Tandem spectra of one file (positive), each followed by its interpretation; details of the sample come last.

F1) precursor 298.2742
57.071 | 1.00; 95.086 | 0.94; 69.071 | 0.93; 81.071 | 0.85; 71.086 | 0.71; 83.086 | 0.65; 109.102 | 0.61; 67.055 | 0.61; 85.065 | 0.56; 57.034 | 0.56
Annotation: Likely formula C18H35NO2 ([M+H]+, ion C18H36NO2+). Estimated probability 0.75. Observed at 5.4 min.
Annotated peaks: m/z 109.102 C8H13+; m/z 95.086 C7H11+; m/z 85.065 C5H9O+; m/z 83.086 C6H11+; m/z 81.071 C6H9+; m/z 71.086 C5H11+; m/z 69.071 C5H9+; m/z 67.055 C5H7+; m/z 57.071 C4H9+; m/z 57.034 C3H5O+

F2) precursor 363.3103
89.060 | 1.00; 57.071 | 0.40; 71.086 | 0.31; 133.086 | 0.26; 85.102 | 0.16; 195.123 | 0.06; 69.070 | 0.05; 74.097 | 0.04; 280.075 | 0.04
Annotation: [M+H]+ of C20H42O5; probably 3,6,9,12-Tetraoxatetracosan-1-ol, CCCCCCCCCCCCOCCOCCOCCOCCO or a near isomer. Likely class: Organooxygen compounds. Estimated probability 0.90. Observed at 5.4 min.
Candidates for C20H42O5 [M+H]+, with the chance of each: 3,6,9,12-Tetraoxatetracosan-1-ol, CCCCCCCCCCCCOCCOCCOCCOCCO: 90%; other: 10%
Annotated peaks: m/z 195.123 C8H19O5+; m/z 85.102 C6H13+; m/z 71.086 C5H11+; m/z 69.070 C5H9+; m/z 57.071 C4H9+

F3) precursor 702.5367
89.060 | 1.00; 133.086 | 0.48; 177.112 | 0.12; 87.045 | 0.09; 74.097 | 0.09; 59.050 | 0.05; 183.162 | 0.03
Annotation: Best ion formula, uncertain: C35H76NO12+. Estimated probability 0.58. Observed at 5.4 min.
Candidates for C35H72O12 [M+NH4]+, with the chance of each: CCCCCCCCCCCCCOCCOCCOCCOCCOCCOCCOCCOCCOCCOCCOCCO: 41%; other: 59%
Annotated peaks: m/z 177.112 C8H17O4+; m/z 133.086 C6H13O3+; m/z 89.060 C4H9O2+; m/z 87.045 C4H7O2+; m/z 59.050 C3H7O+

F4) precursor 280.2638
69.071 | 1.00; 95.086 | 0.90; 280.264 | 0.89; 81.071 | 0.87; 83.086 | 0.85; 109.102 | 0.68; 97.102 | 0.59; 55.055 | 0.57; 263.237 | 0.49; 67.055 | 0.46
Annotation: A weak lead: FA 18:2 amide, C18H33NO, [M+H]+. Estimated probability 0.66. Observed at 5.4 min.
Annotated peaks: m/z 280.264 precursor; m/z 263.237 C18H31O+; m/z 109.102 C8H13+; m/z 97.102 C7H13+; m/z 95.086 C7H11+; m/z 83.086 C6H11+; m/z 81.071 C6H9+; m/z 69.071 C5H9+; m/z 67.055 C5H7+; m/z 55.055 C4H7+

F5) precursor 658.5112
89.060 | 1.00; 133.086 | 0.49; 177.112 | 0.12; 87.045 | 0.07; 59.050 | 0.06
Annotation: Likely formula C33H68O11 ([M+NH4]+, ion C33H72NO11+). Likely class: Organooxygen compounds. Estimated probability 0.77. Observed at 5.4 min.
Candidates for C33H68O11 [M+NH4]+, with the chance of each: C13-Alcohol-10-ethoxylate, CCCCCCCCCCCCCOCCOCCOCCOCCOCCOCCOCCOCCOCCOCCO: 23%; CCCCCCCCCCCC(C)OCCOCCOCCOCCOCCOCCOCCOCCOCCOCCO: 20%; CC(C)CCCCCCCCCCOCCOCCOCCOCCOCCOCCOCCOCCOCCOCCO: 5%; other: 52%
Annotated peaks: m/z 177.112 C8H17O4+; m/z 133.086 C6H13O3+; m/z 89.060 C4H9O2+; m/z 87.045 C4H7O2+; m/z 59.050 C3H7O+

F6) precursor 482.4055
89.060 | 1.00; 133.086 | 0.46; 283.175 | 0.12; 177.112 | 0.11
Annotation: Likely formula C25H52O7 ([M+NH4]+, ion C25H56NO7+). Likely class: Organooxygen compounds. Estimated probability 0.89. Observed at 5.4 min.
Candidates for C25H52O7 [M+NH4]+, with the chance of each: CCCCCCCCCCCCCOCCOCCOCCOCCOCCOCCO: 27%; CCCCCCCCCCCC(C)OCCOCCOCCOCCOCCOCCO (in silico): 8%; other: 65%
Annotated peaks: m/z 283.175 C12H27O7+

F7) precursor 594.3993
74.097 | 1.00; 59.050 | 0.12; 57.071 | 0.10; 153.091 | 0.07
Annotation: Best ion formula, uncertain: C28H61KNO9+. This ion alone may not settle the call. Estimated probability 0.58. Observed at 5.4 min.
Annotated peaks: m/z 153.091 C9H13O2+; m/z 74.097 C4H12N+; m/z 59.050 C3H7O+; m/z 57.071 C4H9+

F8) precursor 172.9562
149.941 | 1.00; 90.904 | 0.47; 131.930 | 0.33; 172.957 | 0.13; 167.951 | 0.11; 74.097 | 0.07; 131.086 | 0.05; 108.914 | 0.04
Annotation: Reads as inorganic or metal-containing ion. Estimated probability 0.80. Observed at 5.4 min.

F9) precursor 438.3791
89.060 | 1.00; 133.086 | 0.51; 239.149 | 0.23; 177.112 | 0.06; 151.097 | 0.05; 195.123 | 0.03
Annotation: Likely formula C23H48O6 ([M+NH4]+, ion C23H52NO6+). Likely class: Organooxygen compounds. Estimated probability 0.89. Observed at 5.4 min.
Candidates for C23H48O6 [M+NH4]+, with the chance of each: 2-[2-[2-[2-(2-tridecoxyethoxy)ethoxy]ethoxy]ethoxy]ethanol, CCCCCCCCCCCCCOCCOCCOCCOCCOCCO: 20%; CCCCCCCCCCCC(C)OCCOCCOCCOCCOCCO (in silico): 11%; other: 69%
Annotated peaks: m/z 239.149 C10H23O6+; m/z 151.097 C6H15O4+

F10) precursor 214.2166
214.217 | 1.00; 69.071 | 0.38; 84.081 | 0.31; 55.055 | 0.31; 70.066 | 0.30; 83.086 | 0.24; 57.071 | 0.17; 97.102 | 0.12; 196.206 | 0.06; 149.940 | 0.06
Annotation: Likely formula C13H27NO ([M+H]+, ion C13H28NO+). Estimated probability 0.79. Observed at 5.4 min.
Annotated peaks: m/z 214.217 precursor; m/z 196.206 C13H26N+; m/z 97.102 C7H13+; m/z 84.081 C5H10N+; m/z 83.086 C6H11+; m/z 70.066 C4H8N+; m/z 69.071 C5H9+; m/z 57.071 C4H9+; m/z 55.055 C4H7+

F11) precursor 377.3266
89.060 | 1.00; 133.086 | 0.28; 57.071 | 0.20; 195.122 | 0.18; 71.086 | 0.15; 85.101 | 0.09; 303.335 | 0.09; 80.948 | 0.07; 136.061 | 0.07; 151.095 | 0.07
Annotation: Tentatively 2-[2-[2-(2-tridecoxyethoxy)ethoxy]ethoxy]ethanol, CCCCCCCCCCCCCOCCOCCOCCOCCO or a related isomer (C21H44O5, [M+H]+). Likely class: Organooxygen compounds. Estimated probability 0.56. Observed at 5.5 min.
Candidates for C21H44O5 [M+H]+, with the chance of each: 2-[2-[2-(2-tridecoxyethoxy)ethoxy]ethoxy]ethanol, CCCCCCCCCCCCCOCCOCCOCCOCCO: 56%; other: 44%
Annotated peaks: m/z 195.122 C8H19O5+; m/z 85.101 C6H13+; m/z 71.086 C5H11+; m/z 57.071 C4H9+

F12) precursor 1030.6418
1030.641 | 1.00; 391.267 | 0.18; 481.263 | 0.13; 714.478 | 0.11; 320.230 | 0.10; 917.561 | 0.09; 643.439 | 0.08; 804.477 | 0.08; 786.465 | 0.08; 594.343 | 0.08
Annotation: Likely formula C51H89N7O13 ([M+Na]+, ion C51H89N7NaO13+). Estimated probability 0.95. Observed at 5.5 min.
Candidates for C51H89N7O13 [M+Na]+, with the chance of each: Gageostatin C, CCC(C)CC(C)CCCC=CC(=O)NC(CCC(=O)O)C(=O)NC(CC(C)C)C(=O)NC(CC(C)C)C(=O)NC(C(=O)NC(CC(=O)O)C(=O)NC(CC(C)C)C(=O)NC(CC(C)C)C(=O)O)C(C)C: 8%; CCC(C)CCCCCCC1CC(=O)NC(CCC(=O)O)C(=O)NC(CC(C)C)C(=O)NC(CC(C)C)C(=O)NC(C(C)C)C(=O)NC(CC(=O)O)C(=O)NC(CC(C)C)C(=O)NC(C(C)CC)C(=O)O1: 8%; Surfactin A, CC(C)CCCCCCCC1CC(=O)NC(CCC(=O)O)C(=O)NC(CC(C)C)C(=O)NC(CC(C)C)C(=O)NC(C(C)C)C(=O)NC(CC(=O)O)C(=O)NC(CC(C)C)C(=O)NC(CC(C)C)C(=O)O1: 6%; CCC(C)C1NC(=O)C(CC(C)C)NC(=O)C(CC(=O)O)NC(=O)C(C(C)C)NC(=O)C(CC(C)C)NC(=O)C(CC(C)C)NC(=O)C(CCC(=O)O)NC(=O)CC(CCCCCCCC(C)C)OC1=O: 4%; CCC(C)CCCCCCC1CC(=O)NC(CCC(=O)O)C(=O)NC(CC(C)C)C(=O)NC(CC(C)C)C(=O)NC(C(C)C)C(=O)NC(CC(=O)O)C(=O)NC(CC(C)C)C(=O)NC(CC(C)C)C(=O)O1: 4%; other: 70%
Annotated peaks: m/z 1030.641 precursor; m/z 391.267 C16H35N6O5+; m/z 320.230 C13H30N5O4+

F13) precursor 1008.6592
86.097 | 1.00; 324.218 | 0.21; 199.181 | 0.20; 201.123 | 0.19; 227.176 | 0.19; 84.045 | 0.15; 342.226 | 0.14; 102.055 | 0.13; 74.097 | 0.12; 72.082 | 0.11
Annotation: Likely formula C51H89N7O13 ([M+H]+, ion C51H90N7O13+). Likely class: Peptidomimetics. Estimated probability 0.97. Observed at 5.5 min.
Candidates for C51H89N7O13 [M+H]+, with the chance of each: Surfactin A, CC(C)CCCCCCCC1CC(=O)NC(CCC(=O)O)C(=O)NC(CC(C)C)C(=O)NC(CC(C)C)C(=O)NC(C(C)C)C(=O)NC(CC(=O)O)C(=O)NC(CC(C)C)C(=O)NC(CC(C)C)C(=O)O1: 30%; CCC(C)CCCCCCC1CC(=O)NC(CCC(=O)O)C(=O)NC(CC(C)C)C(=O)NC(CC(C)C)C(=O)NC(C(C)C)C(=O)NC(CC(=O)O)C(=O)NC(CC(C)C)C(=O)NC(C(C)CC)C(=O)O1: 16%; CCC(C)CCCCCCC1CC(=O)NC(CCC(=O)O)C(=O)NC(CC(C)C)C(=O)NC(CC(C)C)C(=O)NC(C(C)C)C(=O)NC(CC(=O)O)C(=O)NC(CC(C)C)C(=O)NC(CC(C)C)C(=O)O1: 16%; CCC(C)C1NC(=O)C(CC(C)C)NC(=O)C(CC(=O)O)NC(=O)C(C(C)C)NC(=O)C(CC(C)C)NC(=O)C(CC(C)C)NC(=O)C(CCC(=O)O)NC(=O)CC(CCCCCCCC(C)C)OC1=O: 13%; other: 25%
Annotated peaks: m/z 342.226 C14H28N7O3+; m/z 227.176 C12H23N2O2+; m/z 201.123 C9H17N2O3+; m/z 199.181 C11H23N2O+; m/z 102.055 C4H8NO2+; m/z 86.097 C5H12N+; m/z 84.045 C4H6NO+; m/z 74.097 C4H12N+; m/z 72.082 C4H10N+

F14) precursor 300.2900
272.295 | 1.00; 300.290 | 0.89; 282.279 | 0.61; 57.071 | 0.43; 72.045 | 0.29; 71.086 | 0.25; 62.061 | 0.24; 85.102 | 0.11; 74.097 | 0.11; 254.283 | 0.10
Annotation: Likely formula C18H37NO2 ([M+H]+, ion C18H38NO2+). Estimated probability 0.84. Observed at 5.5 min.
Annotated peaks: m/z 300.290 precursor; m/z 282.279 C18H36NO+; m/z 272.295 C17H38NO+; m/z 85.102 C6H13+; m/z 74.097 C4H12N+; m/z 72.045 C3H6NO+; m/z 71.086 C5H11+; m/z 62.061 C2H8NO+; m/z 57.071 C4H9+

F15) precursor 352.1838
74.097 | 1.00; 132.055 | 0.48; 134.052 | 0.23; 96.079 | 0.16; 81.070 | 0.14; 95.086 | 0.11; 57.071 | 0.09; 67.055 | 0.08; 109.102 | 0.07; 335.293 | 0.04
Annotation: Best ion formula, uncertain: C19H27O6+. What was isolated is the M+1 isotope of that ion. Observed at 5.5 min.

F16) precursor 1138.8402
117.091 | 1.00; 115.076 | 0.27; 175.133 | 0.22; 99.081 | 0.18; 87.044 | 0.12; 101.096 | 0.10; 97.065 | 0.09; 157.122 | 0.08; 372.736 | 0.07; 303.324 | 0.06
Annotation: Tentatively CC(O)COC(C)COC(C)COC(C)COC(C)COC(C)COC(C)COC(C)COC(C)COC(C)COC(C)COC(C)COC(C)COC(C)COC(C)COC(C)COC(C)COC(C)COC(C)CO (C57H116O20, [M+NH4]+). Estimated probability 0.60. Observed at 5.5 min.
Candidates for C57H116O20 [M+NH4]+, with the chance of each: CC(O)COC(C)COC(C)COC(C)COC(C)COC(C)COC(C)COC(C)COC(C)COC(C)COC(C)COC(C)COC(C)COC(C)COC(C)COC(C)COC(C)COC(C)COC(C)CO: 60%; other: 40%
Annotated peaks: m/z 175.133 C9H19O3+; m/z 157.122 C9H17O2+; m/z 117.091 C6H13O2+; m/z 115.076 C6H11O2+; m/z 101.096 C6H13O+; m/z 99.081 C6H11O+; m/z 97.065 C6H9O+; m/z 87.044 C4H7O2+

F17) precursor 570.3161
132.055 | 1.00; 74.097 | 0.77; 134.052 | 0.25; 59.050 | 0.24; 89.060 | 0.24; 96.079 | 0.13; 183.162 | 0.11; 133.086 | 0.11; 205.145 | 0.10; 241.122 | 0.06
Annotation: Low-mass fragments fit 133.086 C6H13O3+, 89.060 C4H9O2+, 74.097 C4H12N+. Possible markers: 89.060 (polyethylene glycol unit). Observed at 5.5 min.

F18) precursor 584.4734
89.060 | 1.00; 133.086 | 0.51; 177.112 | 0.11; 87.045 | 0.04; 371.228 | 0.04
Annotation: Tentatively CCCCCCCCCCCCCCOCCOCCOCCOCCOCCOCCOCCOCCO or a related isomer (C30H62O9, [M+NH4]+). Likely class: Organooxygen compounds. Estimated probability 0.60. Observed at 5.5 min.
Candidates for C30H62O9 [M+NH4]+, with the chance of each: CCCCCCCCCCCCCCOCCOCCOCCOCCOCCOCCOCCOCCO: 60%; other: 40%
Annotated peaks: m/z 177.112 C8H17O4+; m/z 133.086 C6H13O3+; m/z 89.060 C4H9O2+; m/z 87.045 C4H7O2+

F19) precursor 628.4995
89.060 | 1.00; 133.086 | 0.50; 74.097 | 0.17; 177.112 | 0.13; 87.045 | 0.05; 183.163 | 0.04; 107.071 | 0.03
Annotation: Tentatively CCCCCCCCCCCCCCOCCOCCOCCOCCOCCOCCOCCOCCOCCO or a related isomer (C32H66O10, [M+NH4]+). Likely class: Organooxygen compounds. Estimated probability 0.64. Observed at 5.5 min.
Candidates for C32H66O10 [M+NH4]+, with the chance of each: CCCCCCCCCCCCCCOCCOCCOCCOCCOCCOCCOCCOCCOCCO: 64%; other: 36%
Annotated peaks: m/z 177.112 C8H17O4+; m/z 133.086 C6H13O3+; m/z 89.060 C4H9O2+; m/z 87.045 C4H7O2+

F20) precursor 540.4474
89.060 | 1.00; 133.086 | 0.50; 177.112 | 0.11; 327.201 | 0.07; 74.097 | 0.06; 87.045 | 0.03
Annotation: Tentatively CCCCCCCCCCCCCCOCCOCCOCCOCCOCCOCCOCCO or a related isomer (C28H58O8, [M+NH4]+). Likely class: Organooxygen compounds. Estimated probability 0.60. Observed at 5.5 min.
Candidates for C28H58O8 [M+NH4]+, with the chance of each: CCCCCCCCCCCCCCOCCOCCOCCOCCOCCOCCOCCO: 60%; other: 40%
Annotated peaks: m/z 327.201 C14H31O8+

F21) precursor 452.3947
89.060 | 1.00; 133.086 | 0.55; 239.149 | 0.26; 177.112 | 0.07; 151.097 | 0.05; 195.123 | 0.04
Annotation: [M+NH4]+ of C24H50O6; probably CCCCCCCCCCCCCCOCCOCCOCCOCCOCCO or a near isomer. Likely class: Organooxygen compounds. Estimated probability 0.75. Observed at 5.5 min.
Candidates for C24H50O6 [M+NH4]+, with the chance of each: CCCCCCCCCCCCCCOCCOCCOCCOCCOCCO: 75%; other: 25%
Annotated peaks: m/z 239.149 C10H23O6+; m/z 151.097 C6H15O4+

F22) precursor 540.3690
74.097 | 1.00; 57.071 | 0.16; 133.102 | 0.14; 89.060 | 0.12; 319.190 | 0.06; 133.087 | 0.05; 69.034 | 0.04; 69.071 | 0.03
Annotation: Best ion formula, uncertain: C33H50NO5+. The call may need more than this one scan. Estimated probability 0.67. Observed at 5.6 min.
Candidates for C33H49NO5 [M+H]+, with the chance of each: Phe-DCA, CC(CCC(=O)NC(Cc1ccccc1)C(=O)O)C1CCC2C3CCC4CC(O)CCC4(C)C3CC(O)C12C: 14%; other: 86%
Annotated peaks: m/z 319.190 C19H27O4+; m/z 133.102 C10H13+; m/z 74.097 C4H12N+; m/z 57.071 C4H9+

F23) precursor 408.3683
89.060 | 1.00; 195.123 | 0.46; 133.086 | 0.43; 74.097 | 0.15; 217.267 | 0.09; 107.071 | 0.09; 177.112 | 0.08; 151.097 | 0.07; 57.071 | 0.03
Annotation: Tentatively 2-[2-[2-(2-tetradecoxyethoxy)ethoxy]ethoxy]ethanol, CCCCCCCCCCCCCCOCCOCCOCCOCCO or a related isomer (C22H46O5, [M+NH4]+). Likely class: Organooxygen compounds. Estimated probability 0.64. Observed at 5.6 min.
Candidates for C22H46O5 [M+NH4]+, with the chance of each: 2-[2-[2-(2-tetradecoxyethoxy)ethoxy]ethoxy]ethanol, CCCCCCCCCCCCCCOCCOCCOCCOCCO: 64%; other: 36%
Annotated peaks: m/z 195.123 C8H19O5+; m/z 151.097 C6H15O4+; m/z 107.071 C4H11O3+

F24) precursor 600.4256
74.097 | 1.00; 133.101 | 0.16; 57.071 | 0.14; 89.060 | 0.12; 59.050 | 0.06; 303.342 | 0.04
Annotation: Low-mass fragments fit 133.101 C10H13+, 89.060 C4H9O2+, 59.050 C3H7O+. Observed at 5.6 min.

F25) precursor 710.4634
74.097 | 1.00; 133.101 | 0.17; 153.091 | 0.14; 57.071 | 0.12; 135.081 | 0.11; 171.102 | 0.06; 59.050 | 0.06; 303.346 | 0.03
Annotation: Low-mass fragments fit 171.102 C9H15O3+, 135.081 C9H11O+, 133.101 C10H13+. Observed at 5.6 min.

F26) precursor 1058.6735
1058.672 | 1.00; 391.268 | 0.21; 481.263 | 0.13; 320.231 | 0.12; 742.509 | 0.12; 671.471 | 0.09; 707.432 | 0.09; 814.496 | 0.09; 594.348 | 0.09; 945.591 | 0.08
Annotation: Likely formula C53H93N7O13 ([M+Na]+, ion C53H93N7NaO13+). Likely class: Peptidomimetics. Estimated probability 0.99. Observed at 5.6 min.
Candidates for C53H93N7O13 [M+Na]+, with the chance of each: Surfactin C, CC(C)CCCCCCCCCC1CC(O)=NC(CCC(=O)O)C(O)=NC(CC(C)C)C(O)=NC(CC(C)C)C(O)=NC(C(C)C)C(O)=NC(CC(=O)O)C(O)=NC(CC(C)C)C(O)=NC(CC(C)C)C(=O)O1: 30%; CC(C)CCCCCCCCCCC1OC(=O)C(CC(C)C)NC(=O)C(CC(C)C)NC(=O)C(CC(=O)O)NC(=O)C(C(C)C)NC(=O)C(CC(C)C)NC(=O)C(CC(C)C)NC(=O)C(CCC(=O)O)NC1=O: 10%; CCCCCCCCCCCCC1CC(=O)NC(CCC(=O)O)C(=O)NC(CC(C)C)C(=O)NC(CC(C)C)C(=O)NC(C(C)C)C(=O)NC(CC(=O)O)C(=O)NC(CC(C)C)C(=O)NC(CC(C)C)C(=O)O1: 10%; CCC(C)CCCCCCCCC1CC(O)=NC(CCC(=O)O)C(O)=NC(CC(C)C)C(O)=NC(CC(C)C)C(O)=NC(C(C)C)C(O)=NC(CC(=O)O)C(O)=NC(CC(C)C)C(O)=NC(CC(C)C)C(=O)O1: 6%; CCC(C)CCCCCCCCC1CC(=O)NC(CCC(=O)O)C(=O)NC(CC(C)C)C(=O)NC(CC(C)C)C(=O)NC(C(C)C)C(=O)NC(CC(=O)O)C(=O)NC(CC(C)C)C(=O)NC(C(C)CC)C(=O)O1: 6%; other: 38%

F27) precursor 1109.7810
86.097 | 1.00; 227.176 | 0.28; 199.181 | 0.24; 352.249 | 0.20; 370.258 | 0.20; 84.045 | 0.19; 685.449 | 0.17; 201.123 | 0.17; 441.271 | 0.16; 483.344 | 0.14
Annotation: Likely formula C57H101N7O13 ([M+NH4]+, ion C57H105N8O13+). Likely class: Peptidomimetics. Estimated probability 0.89. Observed at 5.6 min.
Annotated peaks: m/z 483.344 C26H47N2O6+; m/z 370.258 C18H34N4O4+•; m/z 352.249 C20H34NO4+; m/z 227.176 C12H23N2O2+; m/z 201.123 C9H17N2O3+; m/z 199.181 C11H23N2O+; m/z 86.097 C5H12N+; m/z 84.045 C4H6NO+

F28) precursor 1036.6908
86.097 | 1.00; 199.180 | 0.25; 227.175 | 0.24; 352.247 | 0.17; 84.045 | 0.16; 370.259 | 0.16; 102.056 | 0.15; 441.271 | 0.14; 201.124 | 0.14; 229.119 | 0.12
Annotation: Likely formula C53H93N7O13 ([M+H]+, ion C53H94N7O13+). Likely class: Peptidomimetics. Estimated probability 0.99. Observed at 5.6 min.
Candidates for C53H93N7O13 [M+H]+, with the chance of each: Surfactin C, CC(C)CCCCCCCCCC1CC(O)=NC(CCC(=O)O)C(O)=NC(CC(C)C)C(O)=NC(CC(C)C)C(O)=NC(C(C)C)C(O)=NC(CC(=O)O)C(O)=NC(CC(C)C)C(O)=NC(CC(C)C)C(=O)O1: 30%; CCCCCCCCCCCCC1CC(=O)NC(CCC(=O)O)C(=O)NC(CC(C)C)C(=O)NC(CC(C)C)C(=O)NC(C(C)C)C(=O)NC(CC(=O)O)C(=O)NC(CC(C)C)C(=O)NC(CC(C)C)C(=O)O1: 15%; CC(C)CCCCCCCCCCC1OC(=O)C(CC(C)C)NC(=O)C(CC(C)C)NC(=O)C(CC(=O)O)NC(=O)C(C(C)C)NC(=O)C(CC(C)C)NC(=O)C(CC(C)C)NC(=O)C(CCC(=O)O)NC1=O: 7%; CCC(C)CCCCCCCCC1CC(O)=NC(CCC(=O)O)C(O)=NC(CC(C)C)C(O)=NC(CC(C)C)C(O)=NC(C(C)C)C(O)=NC(CC(=O)O)C(O)=NC(CC(C)C)C(O)=NC(CC(C)C)C(=O)O1: 6%; CCC(C)CCCCCCCCC1CC(=O)NC(CCC(=O)O)C(=O)NC(CC(C)C)C(=O)NC(CC(C)C)C(=O)NC(C(C)C)C(=O)NC(CC(=O)O)C(=O)NC(CC(C)C)C(=O)NC(C(C)CC)C(=O)O1: 5%; other: 37%
Annotated peaks: m/z 229.119 C10H17N2O4+; m/z 227.175 C12H23N2O2+; m/z 201.124 C9H17N2O3+; m/z 199.180 C11H23N2O+; m/z 102.056 C4H8NO2+; m/z 86.097 C5H12N+; m/z 84.045 C4H6NO+

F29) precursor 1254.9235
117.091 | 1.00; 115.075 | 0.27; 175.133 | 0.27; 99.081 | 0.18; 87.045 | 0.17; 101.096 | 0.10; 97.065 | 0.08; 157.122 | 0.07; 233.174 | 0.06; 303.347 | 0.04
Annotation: [M+NH4]+ of C63H128O22, probably CC(O)COC(C)COC(C)COC(C)COC(C)COC(C)COC(C)COC(C)COC(C)COC(C)COC(C)COC(C)COC(C)COC(C)COC(C)COC(C)COC(C)COC(C)COC(C)COC(C)COC(C)CO. Estimated probability 0.77. Observed at 5.7 min.
Candidates for C63H128O22 [M+NH4]+, with the chance of each: CC(O)COC(C)COC(C)COC(C)COC(C)COC(C)COC(C)COC(C)COC(C)COC(C)COC(C)COC(C)COC(C)COC(C)COC(C)COC(C)COC(C)COC(C)COC(C)COC(C)COC(C)CO: 77%; other: 23%
Annotated peaks: m/z 175.133 C9H19O3+; m/z 157.122 C9H17O2+; m/z 117.091 C6H13O2+; m/z 115.075 C6H11O2+; m/z 101.096 C6H13O+; m/z 99.081 C6H11O+; m/z 97.065 C6H9O+; m/z 87.045 C4H7O2+

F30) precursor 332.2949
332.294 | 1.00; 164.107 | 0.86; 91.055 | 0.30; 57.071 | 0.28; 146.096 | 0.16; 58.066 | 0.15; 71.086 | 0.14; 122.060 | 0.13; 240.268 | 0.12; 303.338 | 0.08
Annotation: Low-mass fragments fit 164.107 C10H14NO+, 146.096 C10H12N+, 122.060 C7H8NO+, 91.055 C7H7+, 71.086 C5H11+. Possible markers: 91.055 (benzyl or tropylium). Observed at 5.7 min.

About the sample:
Sample origin: Bacillus subtilis
Study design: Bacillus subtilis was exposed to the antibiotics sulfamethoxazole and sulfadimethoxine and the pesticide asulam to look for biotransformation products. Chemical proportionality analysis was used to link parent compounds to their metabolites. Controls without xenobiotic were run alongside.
Treatment: untreated control
Title: ChemProp2-Xenobiotic Metabolism
Tags: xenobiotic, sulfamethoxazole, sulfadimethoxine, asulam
